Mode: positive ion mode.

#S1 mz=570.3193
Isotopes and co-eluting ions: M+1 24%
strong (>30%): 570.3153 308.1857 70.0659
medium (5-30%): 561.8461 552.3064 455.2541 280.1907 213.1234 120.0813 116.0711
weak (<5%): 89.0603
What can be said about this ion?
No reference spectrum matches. No formula scored well. By mass alone: 120.0813 C8H10N+, 116.0711 C5H10NO2+, 70.0659 C4H8N+. Possible markers: 70.0659 (proline immonium). Eluted at 3.2 min.

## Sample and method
Source: Homo sapiens
Acquired on: Thermo Q Exactive HF hybrid Orbitrap
Sample: clinical group: not peanut allergic (tolerant); time: infancy; material: feces; allergic infant: Tolerant infant; chromatography: HILIC; SeQuant ZIC-pHILIC (150 x 2.1 mm,5um)
Study: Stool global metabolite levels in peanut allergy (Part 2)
